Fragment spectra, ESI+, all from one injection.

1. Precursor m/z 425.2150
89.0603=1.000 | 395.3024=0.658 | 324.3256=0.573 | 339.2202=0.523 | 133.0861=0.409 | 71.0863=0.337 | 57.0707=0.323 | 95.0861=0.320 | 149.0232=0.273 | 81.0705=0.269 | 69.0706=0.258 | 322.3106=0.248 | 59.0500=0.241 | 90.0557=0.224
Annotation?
Small ions: 95.0861 C7H11+, 90.0557 C3H8NO2+, 89.0603 C4H9O2+, 81.0705 C6H9+, 71.0863 C5H11+, 69.0706 C5H9+, 59.0500 C3H7O+, 57.0707 C4H9+. RT = 1784 s

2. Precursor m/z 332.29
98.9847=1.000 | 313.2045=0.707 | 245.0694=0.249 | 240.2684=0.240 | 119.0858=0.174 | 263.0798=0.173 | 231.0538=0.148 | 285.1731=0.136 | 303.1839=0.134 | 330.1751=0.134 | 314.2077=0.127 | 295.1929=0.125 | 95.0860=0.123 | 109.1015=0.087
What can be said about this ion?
Small ions: 119.0858 C9H11+, 109.1015 C8H13+, 95.0860 C7H11+. RT = 1784 s

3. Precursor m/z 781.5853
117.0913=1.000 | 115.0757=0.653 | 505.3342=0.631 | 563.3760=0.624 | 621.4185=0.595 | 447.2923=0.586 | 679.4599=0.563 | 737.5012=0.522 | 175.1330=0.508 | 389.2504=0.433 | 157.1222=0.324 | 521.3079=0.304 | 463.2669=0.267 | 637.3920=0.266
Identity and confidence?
Small ions: 117.0913 C6H13O2+, 115.0757 C6H11O2+. RT = 1784 s

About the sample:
Organism: Theonella swinhoei
Instrument: Q Exactive
Preparation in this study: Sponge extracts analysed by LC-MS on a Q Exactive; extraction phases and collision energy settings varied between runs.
Study: Theonella swinhoei (white chemotype)
Repository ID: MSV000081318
